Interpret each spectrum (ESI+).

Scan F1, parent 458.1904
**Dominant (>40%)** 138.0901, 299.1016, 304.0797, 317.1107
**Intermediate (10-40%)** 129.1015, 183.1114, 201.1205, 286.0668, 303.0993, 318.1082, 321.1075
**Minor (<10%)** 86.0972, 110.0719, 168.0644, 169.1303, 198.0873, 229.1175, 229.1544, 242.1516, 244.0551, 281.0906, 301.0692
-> Best ion formula, uncertain: C23H28N3O7+. Elutes at 197 s.
Peak formulas, by exact mass: m/z 321.1075 C15H17N2O6+; m/z 318.1082 C15H16N3O5+; m/z 317.1107 C16H17N2O5+; m/z 304.0797 C15H14NO6+; m/z 303.0993 C20H15O3+; m/z 301.0692 C16H13O6+; m/z 299.1016 C16H15N2O4+; m/z 286.0668 C10H12N3O7+; m/z 281.0906 C16H13N2O3+; m/z 244.0551 C8H10N3O6+; m/z 242.1516 C16H20NO+; m/z 229.1544 C11H21N2O3+; m/z 229.1175 C10H17N2O4+; m/z 198.0873 C8H12N3O3+; m/z 183.1114 C9H15N2O2+; m/z 168.0644 C8H10NO3+; m/z 138.0901 C8H12NO+; m/z 129.1015 C6H13N2O+; m/z 86.0972 C5H12N+

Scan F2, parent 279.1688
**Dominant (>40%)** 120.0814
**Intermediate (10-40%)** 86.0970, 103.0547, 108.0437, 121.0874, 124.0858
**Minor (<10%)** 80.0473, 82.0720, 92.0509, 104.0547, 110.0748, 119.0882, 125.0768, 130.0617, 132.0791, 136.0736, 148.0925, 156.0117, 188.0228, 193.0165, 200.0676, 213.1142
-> Tentatively H-Ile-Phe, CCC(C)C(N)C(=O)NC(Cc1ccccc1)C(=O)O or a related isomer (C15H22N2O3, [M+H]+). Elutes at 200 s.
Peak formulas, by exact mass: m/z 132.0791 C9H10N+; m/z 120.0814 C8H10N+; m/z 108.0437 C6H6NO+; m/z 103.0547 C8H7+; m/z 86.0970 C5H12N+

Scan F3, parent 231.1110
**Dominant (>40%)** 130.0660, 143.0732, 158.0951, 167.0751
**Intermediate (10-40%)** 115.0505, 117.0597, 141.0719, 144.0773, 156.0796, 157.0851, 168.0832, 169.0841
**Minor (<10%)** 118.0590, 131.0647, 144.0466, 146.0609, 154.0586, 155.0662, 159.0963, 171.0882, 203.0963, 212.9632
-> The ion is C13H15N2O2+. A better scan would help confirm this. Elutes at 181 s.

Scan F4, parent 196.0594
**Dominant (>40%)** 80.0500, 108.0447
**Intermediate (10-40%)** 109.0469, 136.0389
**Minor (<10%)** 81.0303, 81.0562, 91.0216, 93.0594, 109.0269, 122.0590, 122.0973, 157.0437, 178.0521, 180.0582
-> [M+H]+ of C9H9NO4, probably N-Acetyl Mesalazine, CC(=O)Nc1ccc(O)c(C(=O)O)c1. Elutes at 161 s.
Candidates for C9H9NO4 [M+H]+, with the chance of each: N-Acetyl Mesalazine, CC(=O)Nc1ccc(O)c(C(=O)O)c1: 82%; something else: 18%
Peak formulas, by exact mass: m/z 136.0389 C7H6NO2+ (C2H4O2 lost); m/z 108.0447 C6H6NO+ (C3H4O3 lost); m/z 80.0500 C5H6N+

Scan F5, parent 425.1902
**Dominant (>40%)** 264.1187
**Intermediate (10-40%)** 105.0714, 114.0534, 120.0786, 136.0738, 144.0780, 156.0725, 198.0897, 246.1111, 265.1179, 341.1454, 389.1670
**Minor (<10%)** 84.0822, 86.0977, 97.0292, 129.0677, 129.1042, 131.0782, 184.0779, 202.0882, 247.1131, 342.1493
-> C20H29N2O8+; most likely C20H28N2O8 as [M+H]+. No structure assigned. Likely class: Carboxylic acids and derivatives. A better scan would help confirm this. Elutes at 190 s.
Candidates for C20H28N2O8 [M+H]+, with the chance of each: O=C(CNC(Cc1ccccc1)C(=O)N1CCCC1C(=O)O)C(O)C(O)C(O)CO (in silico): 16%; O=C(O)C1CCCN1C(=O)C(Cc1ccccc1)NCC1(O)OC(CO)C(O)C1O (in silico): 3%; something else: 81%
Peak formulas, by exact mass: m/z 389.1670 C20H25N2O6+ (2 H2O lost); m/z 341.1454 C16H23NO7+•; m/z 265.1179 C13H17N2O4+; m/z 246.1111 C14H16NO3+; m/z 198.0897 C13H12NO+; m/z 114.0534 C5H8NO2+; m/z 97.0292 C5H5O2+

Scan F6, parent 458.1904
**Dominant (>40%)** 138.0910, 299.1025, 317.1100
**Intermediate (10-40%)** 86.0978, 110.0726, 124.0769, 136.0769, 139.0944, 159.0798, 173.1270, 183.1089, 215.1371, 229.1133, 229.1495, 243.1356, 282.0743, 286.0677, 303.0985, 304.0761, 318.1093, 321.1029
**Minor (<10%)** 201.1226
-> Best ion formula, uncertain: C23H28N3O7+. A better scan would help confirm this. Elutes at 192 s.
Peak formulas, by exact mass: m/z 317.1100 C16H17N2O5+; m/z 299.1025 C16H15N2O4+; m/z 282.0743 C16H12NO4+; m/z 215.1371 C10H19N2O3+; m/z 201.1226 C9H17N2O3+; m/z 173.1270 C8H17N2O2+; m/z 159.0798 C11H11O+; m/z 138.0910 C8H12NO+

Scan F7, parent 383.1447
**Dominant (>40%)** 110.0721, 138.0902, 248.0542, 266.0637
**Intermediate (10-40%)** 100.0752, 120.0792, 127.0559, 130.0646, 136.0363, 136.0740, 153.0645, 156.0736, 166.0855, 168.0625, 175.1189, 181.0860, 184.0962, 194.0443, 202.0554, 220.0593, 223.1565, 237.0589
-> Best ion formula, uncertain: C14H27N2O8S+. This spectrum alone may not be enough to confirm it. Elutes at 176 s.
Peak formulas, by exact mass: m/z 223.1565 C13H21NO2+•; m/z 220.0593 C11H10NO4+; m/z 202.0554 C4H12NO8+; m/z 194.0443 C9H8NO4+; m/z 184.0962 C9H14NO3+; m/z 181.0860 C10H13O3+; m/z 166.0855 C9H12NO2+; m/z 153.0645 C7H9N2O2+; m/z 138.0902 C8H12NO+; m/z 136.0740 C8H10NO+; m/z 130.0646 C9H8N+; m/z 127.0559 C7H11S+; m/z 120.0792 C8H10N+; m/z 100.0752 C5H10NO+

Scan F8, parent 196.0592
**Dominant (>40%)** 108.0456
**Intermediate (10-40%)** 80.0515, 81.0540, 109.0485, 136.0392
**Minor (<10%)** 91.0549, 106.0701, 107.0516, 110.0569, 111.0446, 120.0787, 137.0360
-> The ion is C9H10NO4+. A better scan would help confirm this. Elutes at 149 s.

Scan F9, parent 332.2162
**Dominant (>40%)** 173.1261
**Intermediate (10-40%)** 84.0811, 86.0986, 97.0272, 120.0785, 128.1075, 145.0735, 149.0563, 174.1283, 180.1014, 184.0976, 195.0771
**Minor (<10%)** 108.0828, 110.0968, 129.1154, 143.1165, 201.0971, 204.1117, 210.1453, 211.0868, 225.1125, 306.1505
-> Best ion formula, uncertain: C15H30N3O5+. This spectrum alone may not be enough to confirm it. Some main peaks are unassigned, so the spectrum may be mixed. Elutes at 200 s.

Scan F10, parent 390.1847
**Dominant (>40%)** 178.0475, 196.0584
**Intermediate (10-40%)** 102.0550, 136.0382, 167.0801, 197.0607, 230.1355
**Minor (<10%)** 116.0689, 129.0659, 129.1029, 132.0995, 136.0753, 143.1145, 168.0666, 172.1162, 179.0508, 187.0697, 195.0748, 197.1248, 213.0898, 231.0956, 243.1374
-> Small ions: 129.1029 C6H13N2O+, 102.0550 C4H8NO2+. No formula scored well. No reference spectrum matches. Elutes at 169 s.

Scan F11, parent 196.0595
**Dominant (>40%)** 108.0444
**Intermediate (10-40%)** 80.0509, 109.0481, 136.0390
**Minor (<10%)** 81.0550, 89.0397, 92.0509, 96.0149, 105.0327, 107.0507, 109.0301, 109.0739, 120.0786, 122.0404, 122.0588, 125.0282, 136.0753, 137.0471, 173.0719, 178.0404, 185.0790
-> [M+H]+ of C9H9NO4, probably N-Acetyl Mesalazine, CC(=O)Nc1ccc(O)c(C(=O)O)c1. Likely class: Benzene and substituted derivatives. A better scan would help confirm this. Elutes at 160 s.
Candidates for C9H9NO4 [M+H]+, with the chance of each: N-Acetyl Mesalazine, CC(=O)Nc1ccc(O)c(C(=O)O)c1: 80%; something else: 20%
Peak formulas, by exact mass: m/z 136.0390 C7H6NO2+ (C2H4O2 lost); m/z 122.0588 C7H8NO+ (C2H2O3 lost); m/z 108.0444 C6H6NO+ (C3H4O3 lost)

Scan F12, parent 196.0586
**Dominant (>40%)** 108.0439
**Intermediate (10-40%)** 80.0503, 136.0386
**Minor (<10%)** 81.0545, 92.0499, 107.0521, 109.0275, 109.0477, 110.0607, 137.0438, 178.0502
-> [M+H]+ of C9H9NO4, probably N-Acetyl Mesalazine, CC(=O)Nc1ccc(O)c(C(=O)O)c1. Likely class: Benzene and substituted derivatives. Elutes at 174 s.
Candidates for C9H9NO4 [M+H]+, with the chance of each: N-Acetyl Mesalazine, CC(=O)Nc1ccc(O)c(C(=O)O)c1: 85%; something else: 15%
Peak formulas, by exact mass: m/z 178.0502 C9H8NO3+ (H2O lost); m/z 136.0386 C7H6NO2+ (C2H4O2 lost); m/z 108.0439 C6H6NO+ (C3H4O3 lost); m/z 80.0503 C5H6N+

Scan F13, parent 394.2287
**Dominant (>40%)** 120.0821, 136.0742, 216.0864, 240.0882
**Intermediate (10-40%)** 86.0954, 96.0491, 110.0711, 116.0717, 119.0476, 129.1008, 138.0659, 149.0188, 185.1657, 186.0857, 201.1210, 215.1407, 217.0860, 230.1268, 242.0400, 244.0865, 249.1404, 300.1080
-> Small ions: 86.0954 C5H12N+. Often a marker: 86.0954 (leucine or isoleucine immonium); isomers are possible. No formula scored well. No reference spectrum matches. Elutes at 190 s.

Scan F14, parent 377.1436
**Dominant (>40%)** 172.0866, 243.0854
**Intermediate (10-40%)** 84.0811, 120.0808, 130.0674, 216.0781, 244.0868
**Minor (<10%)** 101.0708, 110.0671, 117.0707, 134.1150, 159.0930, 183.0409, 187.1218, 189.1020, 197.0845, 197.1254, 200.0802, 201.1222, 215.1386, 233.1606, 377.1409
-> [M+H]+ of C17H20N4O6, probably Riboflavin, Cc1cc2nc3c(=O)[nH]c(=O)nc-3n(CC(O)C(O)C(O)CO)c2cc1C. Likely class: Pteridines and derivatives. Elutes at 194 s.
Candidates for C17H20N4O6 [M+H]+, with the chance of each: Riboflavin, Cc1cc2nc3c(=O)[nH]c(=O)nc-3n(CC(O)C(O)C(O)CO)c2cc1C: 82%; something else: 18%
Peak formulas, by exact mass: m/z 377.1409 precursor; m/z 216.0781 C13H12O3+•; m/z 201.1222 C9H17N2O3+; m/z 200.0802 C11H10N3O+; m/z 189.1020 C11H13N2O+; m/z 187.1218 C12H15N2+; m/z 172.0866 C10H10N3+; m/z 120.0808 C8H10N+; m/z 101.0708 C4H9N2O+; m/z 84.0811 C5H10N+

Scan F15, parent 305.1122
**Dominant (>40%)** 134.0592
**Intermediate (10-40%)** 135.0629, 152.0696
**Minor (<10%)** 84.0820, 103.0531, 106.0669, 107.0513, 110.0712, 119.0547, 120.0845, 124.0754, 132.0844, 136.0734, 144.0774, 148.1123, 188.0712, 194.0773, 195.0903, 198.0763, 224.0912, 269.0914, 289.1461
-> Best ion formula, uncertain: C15H17N2O5+. Elutes at 170 s.
Peak formulas, by exact mass: m/z 195.0903 C13H11N2+; m/z 152.0696 C8H10NO2+; m/z 134.0592 C8H8NO+; m/z 124.0754 C7H10NO+

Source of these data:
Organisms in the study include: Homo sapiens, Bacteria
MS platform: Orbitrap Fusion
Preparation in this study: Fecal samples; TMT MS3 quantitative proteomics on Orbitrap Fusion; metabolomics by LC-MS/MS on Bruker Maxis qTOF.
Study: UC Severity Multiomics MSV000082094
